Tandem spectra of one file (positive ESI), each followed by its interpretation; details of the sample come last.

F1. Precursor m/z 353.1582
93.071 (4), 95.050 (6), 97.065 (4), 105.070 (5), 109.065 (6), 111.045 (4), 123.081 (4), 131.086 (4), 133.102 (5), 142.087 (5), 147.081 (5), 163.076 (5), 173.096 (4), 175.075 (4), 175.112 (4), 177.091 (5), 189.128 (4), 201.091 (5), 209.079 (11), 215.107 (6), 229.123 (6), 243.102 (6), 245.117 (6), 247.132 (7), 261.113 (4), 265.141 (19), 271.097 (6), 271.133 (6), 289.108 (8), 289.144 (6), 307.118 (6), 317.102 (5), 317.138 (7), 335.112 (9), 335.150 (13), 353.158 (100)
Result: Losses from the precursor: 2 H2O to 317.138, C2H6O to 307.118, C6H12O6 to 173.096. By mass alone: 142.087 C7H12NO2+, 131.086 C10H11+, 123.081 C8H11O+, 111.045 C6H7O2+, 109.065 C7H9O+, 105.070 C8H9+, 97.065 C6H9O+, 95.050 C6H7O+, 93.071 C7H9+. Eluted at 4.2 min.

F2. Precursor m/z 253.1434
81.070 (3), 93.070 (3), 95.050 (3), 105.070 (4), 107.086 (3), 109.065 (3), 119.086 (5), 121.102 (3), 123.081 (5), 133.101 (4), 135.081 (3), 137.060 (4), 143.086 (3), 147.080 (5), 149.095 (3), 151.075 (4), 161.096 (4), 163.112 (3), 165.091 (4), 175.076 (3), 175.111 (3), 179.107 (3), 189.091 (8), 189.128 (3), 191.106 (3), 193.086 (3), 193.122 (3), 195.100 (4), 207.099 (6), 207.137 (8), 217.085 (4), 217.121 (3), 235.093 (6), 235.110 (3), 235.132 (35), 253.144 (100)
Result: Likely formula C14H20O4 ([M+H]+, ion C14H21O4+). Eluted at 3.8 min.

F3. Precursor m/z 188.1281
79.055 (11, C6H7+), 81.071 (4), 83.086 (17, C6H11+), 86.061 (2), 91.055 (1), 93.070 (6, C7H9+ (C2H9NO3 lost)), 97.102 (28, C7H13+ (C2H5NO3 lost)), 100.076 (1), 100.112 (2), 107.086 (38, C8H11+ (CH7NO3 lost)), 109.102 (4, C8H13+ (CH5NO3 lost)), 111.081 (9, C7H11O+ (C2H7NO2 lost)), 117.071 (1), 124.084 (1), 124.112 (15, C8H14N+ (CH2O2 + H2O lost)), 125.096 (43, C8H13O+ (CH5NO2 lost)), 135.081 (26, C9H11O+ (2 H2O + NH3 lost)), 142.123 (20, C8H16NO+ (CH2O2 lost)), 143.106 (1), 152.107 (15, C9H14NO+ (2 H2O lost)), 153.091 (25, C9H13O2+ (H2O + NH3 lost)), 170.118 (100, C9H16NO2+ (H2O lost)), 171.102 (7, C9H15O3+ (NH3 lost)), 188.128 (1, C9H18NO3+ (precursor))
Result: Tentatively 9-amino-9-oxononanoic acid, NC(=O)CCCCCCCC(=O)O (C9H17NO3, [M+H]+). Eluted at 3.9 min.
Chance of each structure for C9H17NO3 [M+H]+: 9-amino-9-oxononanoic acid, NC(=O)CCCCCCCC(=O)O 0.53; 8-amino-7-oxononanoic acid, CC(N)C(=O)CCCCCC(=O)O 0.07; 8-amino-2-methyl-8-oxooctanoic acid, CC(CCCCCC(N)=O)C(=O)O 0.05; other 0.35

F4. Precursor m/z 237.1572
81.071 (3, C6H9+), 91.055 (3, C7H7+), 93.070 (4, C7H9+), 95.086 (4, C7H11+), 103.039 (2), 105.070 (3, C8H9+), 107.086 (3, C8H11+), 109.065 (3, C7H9O+), 117.070 (3, C9H9+), 119.086 (2, C9H11+), 120.081 (3, C8H10N+), 121.065 (4, C8H9O+), 121.101 (3), 123.080 (4, C8H11O+), 131.070 (3), 131.085 (5, C10H11+), 133.102 (3), 135.080 (5, C9H11O+), 137.060 (3), 145.102 (4), 147.081 (2), 149.096 (4, C10H13O+ (CH9N2NaO lost)), 159.081 (3), 159.117 (4), 163.076 (3), 163.112 (3, C11H15O+ (H7N2NaO lost)), 164.107 (2, C10H14NO+ (CH8NNaO lost)), 173.096 (5), 173.133 (3), 177.090 (5), 191.069 (5), 191.106 (7), 201.091 (3), 219.102 (5), 219.139 (5), 237.158 (100, C11H22N2NaO2+ (precursor))
Result: Likely formula C11H22N2O2 ([M+Na]+, ion C11H22N2NaO2+). This ion alone may not settle the call. Eluted at 3.7 min.

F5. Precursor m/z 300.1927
86.097 (4), 87.045 (2), 89.060 (100), 107.071 (2), 116.071 (10, C5H10NO2+), 133.086 (63), 151.096 (1), 157.134 (4), 177.112 (17), 185.128 (1), 195.123 (4), 239.149 (4), 283.175 (50)
Result: Likely formula C14H25N3O4 ([M+H]+, ion C14H26N3O4+). Eluted at 3.0 min.

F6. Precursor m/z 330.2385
86.097 (18, C5H12N+), 95.050 (3), 105.070 (4), 111.081 (6, C7H11O+), 123.081 (4, C8H11O+), 132.102 (4), 133.065 (4), 133.102 (4), 137.060 (4), 159.116 (3), 161.096 (4), 165.091 (3), 171.149 (100, C9H19N2O+), 175.075 (3), 185.165 (13, C10H21N2O+), 189.091 (6), 193.086 (4), 199.144 (37, C10H19N2O2+), 203.106 (7), 213.160 (6, C11H21N2O2+), 221.117 (4), 231.101 (10), 231.171 (12, C11H23N2O3+ (C5H9NO lost)), 235.097 (4), 249.112 (17), 251.128 (3), 253.107 (5), 259.096 (7), 259.134 (3), 267.122 (9), 277.107 (15), 277.143 (5), 295.083 (5), 295.118 (31), 295.154 (5), 313.127 (12)
Result: Likely formula C16H31N3O4 ([M+H]+, ion C16H32N3O4+). This scan alone may not settle the call. Eluted at 4.0 min.

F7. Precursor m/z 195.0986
79.055 (5, C6H7+), 89.060 (100, C4H9O2+), 91.055 (6, C7H7+), 93.070 (11, C7H9+), 95.050 (6, C6H7O+), 95.086 (4), 99.044 (3), 105.070 (5, C8H9+ (CH7NaO3 lost)), 107.050 (7, C7H7O+ (C2H9NaO2 lost)), 107.071 (5, C4H11O3+ (C5H5Na lost)), 107.086 (11, C8H11+ (CH5NaO3 lost)), 109.065 (5, C7H9O+ (C2H7NaO2 lost)), 110.071 (6), 111.044 (4), 111.081 (3), 117.070 (4), 121.065 (10, C8H9O+ (CH7NaO2 lost)), 121.101 (8), 123.080 (3), 131.086 (7), 133.086 (29), 135.081 (14, C9H11O+ (H5NaO2 lost)), 135.117 (4), 137.060 (4), 138.066 (60), 149.060 (7), 149.096 (15), 149.107 (3), 151.097 (5), 153.091 (6, C9H13O2+ (H3NaO lost)), 159.117 (4), 167.083 (3), 177.053 (3), 177.066 (11), 177.089 (10, C9H14NaO2+ (H2O lost)), 195.100 (74, C9H16NaO3+ (precursor))
Result: Ion formula probably C9H16NaO3+. This spectrum alone may not be enough to confirm it. Eluted at 3.1 min.

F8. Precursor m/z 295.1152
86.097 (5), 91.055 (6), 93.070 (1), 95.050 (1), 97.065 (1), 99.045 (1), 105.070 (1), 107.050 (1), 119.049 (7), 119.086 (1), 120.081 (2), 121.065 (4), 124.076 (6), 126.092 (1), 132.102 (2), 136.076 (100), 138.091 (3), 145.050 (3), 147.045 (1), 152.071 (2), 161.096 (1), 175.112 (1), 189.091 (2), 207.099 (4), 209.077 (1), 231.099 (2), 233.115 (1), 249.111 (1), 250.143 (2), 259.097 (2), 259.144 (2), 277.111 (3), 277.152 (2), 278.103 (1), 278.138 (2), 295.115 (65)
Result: Ion formula probably C13H20NaO6+. This spectrum alone may not be enough to confirm it. Much of the strong signal is not assigned to this ion. Eluted at 3.3 min.

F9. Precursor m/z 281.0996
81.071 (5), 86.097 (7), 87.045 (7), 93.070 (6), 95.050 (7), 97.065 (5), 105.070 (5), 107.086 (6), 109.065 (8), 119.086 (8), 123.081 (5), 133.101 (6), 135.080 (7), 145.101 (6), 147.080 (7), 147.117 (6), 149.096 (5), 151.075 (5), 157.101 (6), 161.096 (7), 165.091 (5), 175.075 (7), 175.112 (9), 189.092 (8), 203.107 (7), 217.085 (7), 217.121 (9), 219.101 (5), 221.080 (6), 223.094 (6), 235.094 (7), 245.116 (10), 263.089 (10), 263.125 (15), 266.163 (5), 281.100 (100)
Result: Ion formula probably C10H21N2O3S2+. This scan alone may not settle the call. Eluted at 3.8 min.

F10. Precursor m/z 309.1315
99.044 (4, C5H7O2+), 105.070 (3, C8H9+), 109.065 (4, C7H9O+), 124.076 (8), 131.086 (3, C10H11+), 135.081 (4, C9H11O+), 136.062 (4), 138.091 (3), 145.102 (3), 157.101 (3, C12H13+), 159.065 (4, C7H11O4+), 161.096 (4, C11H13O+), 163.075 (3, C10H11O2+), 173.096 (3, C12H13O+), 175.112 (4, C12H15O+), 189.092 (4, C12H13O2+), 203.107 (5, C13H15O2+), 217.086 (3, C13H13O3+ (CH9NaO3 lost)), 217.122 (4, C14H17O2+ (H5NaO4 lost)), 218.118 (3), 221.117 (3, C13H17O3+ (CH5NaO3 lost)), 227.107 (3), 231.102 (3, C14H15O3+ (H7NaO3 lost)), 235.096 (3, C13H15O4+ (CH7NaO2 lost)), 245.119 (5), 246.112 (7), 247.133 (3), 251.090 (3, C11H16NaO5+ (C3H6O lost)), 263.130 (4), 264.124 (3), 273.114 (4), 274.109 (3), 291.088 (4), 291.126 (13), 292.118 (6), 309.132 (100, C14H22NaO6+ (precursor))
Result: Ion formula probably C14H22NaO6+. This ion alone may not settle the call. Eluted at 3.7 min.

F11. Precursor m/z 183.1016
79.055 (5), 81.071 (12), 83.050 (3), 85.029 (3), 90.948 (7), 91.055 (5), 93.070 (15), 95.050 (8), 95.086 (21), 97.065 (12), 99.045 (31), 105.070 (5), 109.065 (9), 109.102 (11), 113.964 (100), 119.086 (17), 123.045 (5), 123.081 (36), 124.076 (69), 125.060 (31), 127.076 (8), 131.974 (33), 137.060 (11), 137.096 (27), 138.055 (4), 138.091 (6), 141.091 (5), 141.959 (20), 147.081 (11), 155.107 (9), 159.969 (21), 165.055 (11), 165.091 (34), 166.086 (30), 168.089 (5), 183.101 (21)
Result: Likely formula C10H14O3 ([M+H]+, ion C10H15O3+). Eluted at 3.0 min.

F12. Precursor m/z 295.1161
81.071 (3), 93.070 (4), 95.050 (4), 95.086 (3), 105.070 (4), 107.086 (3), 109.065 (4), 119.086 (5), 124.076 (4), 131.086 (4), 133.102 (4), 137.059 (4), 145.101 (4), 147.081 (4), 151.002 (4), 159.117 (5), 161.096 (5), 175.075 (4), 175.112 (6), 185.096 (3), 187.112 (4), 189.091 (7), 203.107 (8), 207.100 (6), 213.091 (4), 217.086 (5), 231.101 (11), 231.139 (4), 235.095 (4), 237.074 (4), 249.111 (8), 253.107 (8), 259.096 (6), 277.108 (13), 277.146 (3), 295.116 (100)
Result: Losses from the precursor: 2 H2O to 259.096, C2H2O to 253.107, CH2O2 to 249.111, CH2O2 + H2O to 231.101. By mass alone: 131.086 C10H11+, 124.076 C7H10NO+, 119.086 C9H11+, 109.065 C7H9O+, 107.086 C8H11+, 105.070 C8H9+, 95.086 C7H11+, 95.050 C6H7O+, 93.070 C7H9+, 81.071 C6H9+. Eluted at 4.2 min.

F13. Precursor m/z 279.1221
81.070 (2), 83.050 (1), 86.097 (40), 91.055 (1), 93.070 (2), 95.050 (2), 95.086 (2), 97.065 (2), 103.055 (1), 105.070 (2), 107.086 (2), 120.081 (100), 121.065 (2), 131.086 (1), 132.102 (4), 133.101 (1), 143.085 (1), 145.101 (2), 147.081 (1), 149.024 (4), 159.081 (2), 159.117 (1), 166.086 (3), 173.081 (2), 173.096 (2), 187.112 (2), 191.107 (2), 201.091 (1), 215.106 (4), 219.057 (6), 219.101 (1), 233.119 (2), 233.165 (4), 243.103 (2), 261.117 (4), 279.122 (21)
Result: By mass alone: 120.081 C8H10N+, 86.097 C5H12N+. Possible markers: 120.081 (phenylalanine immonium), 86.097 (leucine or isoleucine immonium). Eluted at 3.8 min.

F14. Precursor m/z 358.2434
86.097 (4), 87.045 (3), 89.060 (87, C4H9O2+), 95.050 (3), 103.076 (100, C5H11O2+), 133.086 (65), 147.102 (40, C7H15O3+), 177.112 (13, C8H17O4+), 187.112 (4, C13H15O+), 189.092 (4), 203.107 (3), 205.122 (3), 213.091 (3), 217.087 (5), 217.123 (3), 231.102 (6), 233.117 (5), 235.097 (4), 249.112 (7), 253.165 (3), 259.097 (7), 259.133 (4), 261.112 (3), 263.092 (4), 277.108 (13), 277.143 (5), 287.092 (6), 287.129 (5), 295.118 (11), 297.191 (3), 305.102 (11), 305.139 (8), 323.113 (24), 323.149 (8), 341.124 (14), 341.217 (34, C15H33O8+ (NH3 lost))
Result: Tentatively COCCOCCOCCOCCOCCOCCOCCO or a related isomer (C15H32O8, [M+NH4]+). Eluted at 3.8 min.
Chance of each structure for C15H32O8 [M+NH4]+: COCCOCCOCCOCCOCCOCCOCCO 0.40; other 0.60

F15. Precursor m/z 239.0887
89.060 (29, C4H9O2+), 91.055 (4, C7H7+), 93.070 (5, C7H9+), 95.050 (4), 95.086 (4, C7H11+), 105.070 (5, C8H9+), 107.047 (100, C5H8NaO+), 107.086 (4, C8H11+), 109.065 (6, C7H9O+), 111.044 (4), 119.086 (7, C9H11+), 123.044 (4), 123.081 (5, C8H11O+), 131.086 (4), 133.086 (13), 133.101 (6), 135.080 (5, C9H11O+), 137.096 (5, C9H13O+), 147.080 (5, C10H11O+ (H5NaO4 lost)), 147.117 (4), 149.097 (4), 151.076 (6, C9H11O2+ (CH5NaO3 lost)), 161.096 (6), 165.091 (5, C10H13O2+ (H3NaO3 lost)), 175.076 (7), 175.112 (5), 177.089 (27, C9H14NaO2+ (CH2O3 lost)), 179.069 (5, C8H12NaO3+ (C2H4O2 lost)), 179.106 (7), 193.085 (9), 193.120 (6), 195.100 (10, C9H16NaO3+ (CO2 lost)), 203.106 (5), 221.078 (7), 221.115 (10), 239.090 (44, C10H16NaO5+ (precursor))
Result: Likely formula C10H16O5 ([M+Na]+, ion C10H16NaO5+). Eluted at 3.4 min.

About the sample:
Source given for the study: environmental samples
MS platform: Q Exactive
Material: seawater dissolved organic matter
Method: DDA acquisition, positive mode
Project: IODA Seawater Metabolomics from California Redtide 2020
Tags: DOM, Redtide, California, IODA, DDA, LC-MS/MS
